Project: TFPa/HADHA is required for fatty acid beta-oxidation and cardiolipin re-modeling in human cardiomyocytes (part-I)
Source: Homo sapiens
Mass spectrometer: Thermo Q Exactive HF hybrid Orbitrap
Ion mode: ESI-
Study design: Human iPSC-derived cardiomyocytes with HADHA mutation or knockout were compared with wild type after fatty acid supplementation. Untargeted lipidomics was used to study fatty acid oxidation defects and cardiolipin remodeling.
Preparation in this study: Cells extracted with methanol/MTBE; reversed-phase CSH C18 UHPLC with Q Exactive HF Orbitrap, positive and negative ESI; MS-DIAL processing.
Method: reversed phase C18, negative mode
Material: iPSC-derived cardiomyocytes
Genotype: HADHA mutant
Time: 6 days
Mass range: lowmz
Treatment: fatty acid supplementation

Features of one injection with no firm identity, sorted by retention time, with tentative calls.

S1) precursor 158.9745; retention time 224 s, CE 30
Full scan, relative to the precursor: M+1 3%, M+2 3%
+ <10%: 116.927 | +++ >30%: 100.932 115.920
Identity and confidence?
Reads as inorganic or metal-containing ion. Estimated probability 0.80.

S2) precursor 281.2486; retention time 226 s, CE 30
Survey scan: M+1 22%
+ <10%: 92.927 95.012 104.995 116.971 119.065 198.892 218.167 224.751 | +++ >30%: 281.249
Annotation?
Tentative composition C18H33O2-. Possibly formed in the source.

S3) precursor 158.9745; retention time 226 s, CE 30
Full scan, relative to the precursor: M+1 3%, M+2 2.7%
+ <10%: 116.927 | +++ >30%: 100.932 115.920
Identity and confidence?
Reads as inorganic or metal-containing ion. Estimated probability 0.80.

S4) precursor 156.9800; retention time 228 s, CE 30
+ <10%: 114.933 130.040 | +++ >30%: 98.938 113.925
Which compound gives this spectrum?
Reads as inorganic or metal-containing ion. Estimated probability 0.80. The spectrum may be mixed.

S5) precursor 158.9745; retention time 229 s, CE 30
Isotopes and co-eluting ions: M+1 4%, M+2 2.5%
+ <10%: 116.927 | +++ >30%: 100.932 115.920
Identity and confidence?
Reads as inorganic or metal-containing ion. Estimated probability 0.80.

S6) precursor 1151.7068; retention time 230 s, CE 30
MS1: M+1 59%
+ <10%: 71.013 83.013 [C4H3O2-] 126.055 [C6H8NO2-] 142.050 156.061 393.881 | +++ >30%: 87.007 290.088 [C11H16NO8-] 1151.712 [C57H103N2O21- precursor]
What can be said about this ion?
C57H103N2O21-; most likely C57H104N2O21 as [M-H]-. No structure assigned. Estimated probability 0.93.
Ranked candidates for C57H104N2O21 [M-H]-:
  0.30 GM3 d18:1/16:0, CCCCCCCCCCCCCC=CC(O)C(COC1OC(CO)C(OC2OC(CO)C(O)C(OC3(C(=O)O)CC(O)C(NC(C)=O)C(C(O)C(O)CO)O3)C2O)C(O)C1O)NC(=O)CCCCCCCCCCCCCCC
  0.10 GM3 d20:1/14:0, CCCCCCCCCCCCCCCC=CC(O)C(COC1OC(CO)C(OC2OC(CO)C(O)C(OC3(C(=O)O)CC(O)C(NC(C)=O)C(C(O)C(O)CO)O3)C2O)C(O)C1O)NC(=O)CCCCCCCCCCCCC
  0.03 CCCCCCCCCCCCCCC=CC(O)C(COC1OC(CO)C(OC2OC(CO)C(O)C(OC3(C(=O)O)CC(O)C(NC(C)=O)C(C(O)C(O)CO)O3)C2O)C(O)C1O)NC(=O)CCCCCCCCCCCCCC
  0.03 CCCCCCCCCC=CC(O)C(COC1OC(CO)C(OC2OC(CO)C(O)C(OC3(C(=O)O)CC(O)C(NC(C)=O)C(C(O)C(O)CO)O3)C2O)C(O)C1O)NC(=O)CCCCCCCCCCCCCCCCCCC
  0.54 something else

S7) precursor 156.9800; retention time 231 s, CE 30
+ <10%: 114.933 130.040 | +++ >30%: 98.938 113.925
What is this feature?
Reads as inorganic or metal-containing ion. Estimated probability 0.80. The spectrum may be mixed.

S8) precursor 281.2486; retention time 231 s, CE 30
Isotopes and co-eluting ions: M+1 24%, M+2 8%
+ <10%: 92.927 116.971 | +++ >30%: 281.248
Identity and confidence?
Reads as inorganic or metal-containing ion. A better scan would help confirm this. Estimated probability 0.78.

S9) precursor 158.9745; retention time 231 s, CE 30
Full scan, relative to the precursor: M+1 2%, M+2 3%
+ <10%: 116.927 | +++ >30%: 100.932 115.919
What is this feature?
Reads as inorganic or metal-containing ion. Estimated probability 0.80.

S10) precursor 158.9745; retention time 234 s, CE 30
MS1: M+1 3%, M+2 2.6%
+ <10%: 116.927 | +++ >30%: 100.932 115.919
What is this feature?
Reads as inorganic or metal-containing ion. Estimated probability 0.80.

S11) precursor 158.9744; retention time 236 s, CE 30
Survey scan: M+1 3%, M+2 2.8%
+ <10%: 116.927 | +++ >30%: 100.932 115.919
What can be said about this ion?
Reads as inorganic or metal-containing ion. Estimated probability 0.80.

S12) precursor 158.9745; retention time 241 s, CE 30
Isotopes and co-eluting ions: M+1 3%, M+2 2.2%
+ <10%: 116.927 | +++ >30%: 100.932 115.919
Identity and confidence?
Reads as inorganic or metal-containing ion. Estimated probability 0.80.

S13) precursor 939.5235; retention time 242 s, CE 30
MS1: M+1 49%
+ <10%: 78.958 [O3P-] 152.995 304.250 391.226 625.737 | ++ 10-30%: 241.013 303.234 [C20H31O2-] | +++ >30%: 255.232 857.518 [C45H78O13P- loss of C2H3NaO2]
Identity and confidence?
Tentative composition C47H81NaO15P-. This ion alone may not settle the call. Estimated probability 0.51.

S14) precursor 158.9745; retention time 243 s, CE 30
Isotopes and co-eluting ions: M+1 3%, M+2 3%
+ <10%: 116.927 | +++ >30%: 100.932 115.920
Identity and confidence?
Reads as inorganic or metal-containing ion. Estimated probability 0.80.

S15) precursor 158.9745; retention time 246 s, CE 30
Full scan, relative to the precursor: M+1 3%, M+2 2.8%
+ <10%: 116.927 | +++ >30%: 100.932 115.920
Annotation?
Reads as inorganic or metal-containing ion. Estimated probability 0.80.

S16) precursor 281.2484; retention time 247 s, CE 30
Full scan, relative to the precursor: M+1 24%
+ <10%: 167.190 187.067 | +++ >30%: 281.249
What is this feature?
The ion is C18H33O2-. Possibly formed in the source.

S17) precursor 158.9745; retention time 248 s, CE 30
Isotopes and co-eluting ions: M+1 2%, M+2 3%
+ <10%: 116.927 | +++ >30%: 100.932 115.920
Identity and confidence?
Reads as inorganic or metal-containing ion. Estimated probability 0.80.

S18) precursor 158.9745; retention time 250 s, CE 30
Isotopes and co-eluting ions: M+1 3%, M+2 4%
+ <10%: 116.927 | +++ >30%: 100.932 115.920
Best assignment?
Reads as inorganic or metal-containing ion. Estimated probability 0.80.

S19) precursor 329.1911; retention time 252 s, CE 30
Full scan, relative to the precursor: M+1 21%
+ <10%: 313.161 314.167 [C23H22O-•] | +++ >30%: 329.191 [C24H25O- precursor]
Annotation?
[M-H]- of C24H26O; best candidate, uncertain: 2,4-Bis(1-methyl-1-phenylethyl)phenol, CC(C)(c1ccccc1)c1ccc(O)c(C(C)(C)c2ccccc2)c1. A better scan would help confirm this. Estimated probability 0.60.
Ranked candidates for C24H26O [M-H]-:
  0.60 2,4-Bis(1-methyl-1-phenylethyl)phenol, CC(C)(c1ccccc1)c1ccc(O)c(C(C)(C)c2ccccc2)c1
  0.40 something else
